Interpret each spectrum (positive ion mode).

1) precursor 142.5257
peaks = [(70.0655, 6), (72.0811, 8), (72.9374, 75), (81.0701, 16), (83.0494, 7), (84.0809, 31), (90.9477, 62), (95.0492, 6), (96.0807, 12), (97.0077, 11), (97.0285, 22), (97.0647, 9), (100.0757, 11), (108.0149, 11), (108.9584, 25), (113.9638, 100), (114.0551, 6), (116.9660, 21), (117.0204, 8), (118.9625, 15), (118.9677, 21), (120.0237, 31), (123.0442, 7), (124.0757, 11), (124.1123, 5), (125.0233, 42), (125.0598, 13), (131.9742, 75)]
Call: Not annotated. RT 6.8 min.

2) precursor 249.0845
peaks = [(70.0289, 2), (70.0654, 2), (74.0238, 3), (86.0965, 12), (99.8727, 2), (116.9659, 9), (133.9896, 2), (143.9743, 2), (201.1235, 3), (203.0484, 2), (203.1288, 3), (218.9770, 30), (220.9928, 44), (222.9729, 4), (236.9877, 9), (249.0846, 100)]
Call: Composition C10H14N2NaO4+; not identified further. Another ion of the same compound would help confirm this. RT 6.8 min.

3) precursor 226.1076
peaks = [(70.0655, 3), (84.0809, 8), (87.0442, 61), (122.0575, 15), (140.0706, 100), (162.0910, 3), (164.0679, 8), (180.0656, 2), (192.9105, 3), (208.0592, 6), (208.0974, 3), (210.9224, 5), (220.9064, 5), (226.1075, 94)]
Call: C11H16NO4+; most likely C11H15NO4 as [M+H]+. No structure assigned. Confidence 0.82. RT 6.8 min.
Structure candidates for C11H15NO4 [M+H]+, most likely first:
- O=C(O)CCCN=CC1=C(O)CCCC1=O, p=0.16
- 4-(2-ethyl-3-hydroxy-4-oxo-1-pyridinyl)butanoic acid, CCc1c(O)c(=O)ccn1CCCC(=O)O, p=0.15
- Cc1cc(=O)c(O)c(C)n1CCCC(=O)O (in silico), p=0.03
- other, p=0.66
Peak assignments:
- m/z 84.0809 C5H10N+
- m/z 87.0442 C4H7O2+
- m/z 140.0706 C7H10NO2+
- m/z 226.1075 C11H16NO4+ precursor

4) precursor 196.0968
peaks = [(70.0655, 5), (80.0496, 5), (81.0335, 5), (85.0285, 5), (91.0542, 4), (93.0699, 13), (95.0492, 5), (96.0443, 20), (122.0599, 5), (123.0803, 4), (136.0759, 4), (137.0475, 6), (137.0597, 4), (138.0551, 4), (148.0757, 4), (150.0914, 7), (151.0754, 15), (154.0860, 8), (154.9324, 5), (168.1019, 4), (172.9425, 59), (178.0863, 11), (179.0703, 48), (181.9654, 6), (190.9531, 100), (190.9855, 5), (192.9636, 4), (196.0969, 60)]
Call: Composition C10H14NO3+; not identified further. RT 6.8 min.

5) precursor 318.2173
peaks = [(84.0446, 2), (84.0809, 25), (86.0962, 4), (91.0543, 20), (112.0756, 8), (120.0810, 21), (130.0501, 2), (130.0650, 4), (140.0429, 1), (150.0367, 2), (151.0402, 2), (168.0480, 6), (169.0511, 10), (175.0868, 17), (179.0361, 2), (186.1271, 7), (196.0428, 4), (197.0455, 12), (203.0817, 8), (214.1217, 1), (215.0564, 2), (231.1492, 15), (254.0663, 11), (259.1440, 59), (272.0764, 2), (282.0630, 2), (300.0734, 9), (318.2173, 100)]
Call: Tentative formulas, best first: C18H28N3O2+ (score 0.32, explains 66%). Precursor loses C3H9N to 259.1440. Fragments with one fitting formula: 130.0650 C9H8N+, 120.0810 C8H10N+, 112.0756 C6H10NO+, 91.0543 C7H7+, 86.0962 C5H12N+, 84.0809 C5H10N+. Possible markers: 120.0810 (phenylalanine immonium), 91.0543 (benzyl or tropylium), 84.0809 (lysine or pipecolate immonium). RT 6.9 min.

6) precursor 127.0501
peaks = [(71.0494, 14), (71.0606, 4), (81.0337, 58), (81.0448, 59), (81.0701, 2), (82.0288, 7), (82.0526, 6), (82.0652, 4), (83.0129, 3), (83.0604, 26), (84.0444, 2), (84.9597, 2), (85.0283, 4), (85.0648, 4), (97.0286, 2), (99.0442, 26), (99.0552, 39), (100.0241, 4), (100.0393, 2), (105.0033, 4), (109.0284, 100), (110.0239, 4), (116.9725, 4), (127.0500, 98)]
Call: C5H7N2O2+; most likely C5H6N2O2 as [M+H]+. No structure assigned. RT 7.0 min.

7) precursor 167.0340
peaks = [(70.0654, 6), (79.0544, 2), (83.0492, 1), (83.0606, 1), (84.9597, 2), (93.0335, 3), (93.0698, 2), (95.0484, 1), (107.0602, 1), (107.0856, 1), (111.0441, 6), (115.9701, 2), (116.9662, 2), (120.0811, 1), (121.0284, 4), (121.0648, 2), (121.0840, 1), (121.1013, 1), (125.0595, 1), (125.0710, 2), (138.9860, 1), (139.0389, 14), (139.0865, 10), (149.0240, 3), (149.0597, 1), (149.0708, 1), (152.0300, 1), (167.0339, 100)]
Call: Precursor loses H2O to 149.0240, CO to 139.0389, CH2O2 to 121.0284, C2H2O3 to 93.0335. Fragments with one fitting formula: 139.0389 C7H7O3+, 111.0441 C6H7O2+, 93.0335 C6H5O+, 79.0544 C6H7+. RT 7.1 min.

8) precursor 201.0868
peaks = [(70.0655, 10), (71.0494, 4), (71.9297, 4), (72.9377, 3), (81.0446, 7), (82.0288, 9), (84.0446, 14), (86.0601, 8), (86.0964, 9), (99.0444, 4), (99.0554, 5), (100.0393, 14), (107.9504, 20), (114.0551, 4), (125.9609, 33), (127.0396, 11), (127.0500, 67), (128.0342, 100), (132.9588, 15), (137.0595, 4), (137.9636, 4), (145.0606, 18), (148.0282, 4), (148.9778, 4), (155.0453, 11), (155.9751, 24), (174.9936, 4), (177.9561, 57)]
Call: C8H13N2O4+; most likely C8H12N2O4 as [M+H]+. No structure assigned. Confidence 0.80. RT 7.1 min.
Structure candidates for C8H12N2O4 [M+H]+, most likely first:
- ethyl 2-amino-2-(3-methoxy-1,2-oxazol-5-yl)acetate, CCOC(=O)C(N)c1cc(OC)no1, p=0.10
- other, p=0.90
Peak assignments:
- m/z 70.0655 C4H8N+
- m/z 81.0446 C4H5N2+
- m/z 82.0288 C4H4NO+
- m/z 84.0446 C4H6NO+
- m/z 86.0601 C4H8NO+
- m/z 86.0964 C5H12N+
- m/z 99.0444 C5H7O2+
- m/z 99.0554 C4H7N2O+
- m/z 100.0393 C4H6NO2+
- m/z 127.0396 C6H7O3+
- m/z 127.0500 C5H7N2O2+
- m/z 128.0342 C5H6NO3+
- m/z 145.0606 C5H9N2O3+
- m/z 155.0453 C6H7N2O3+

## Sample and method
Sample origin: Ampelomyces
Mass spectrometer: Q Exactive
Time: 1 month
Material: fungal Filtrate
Method: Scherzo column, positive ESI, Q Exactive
Extract: methanol-water (1:1)
Data set: Tomato Endophyte Positive Mode
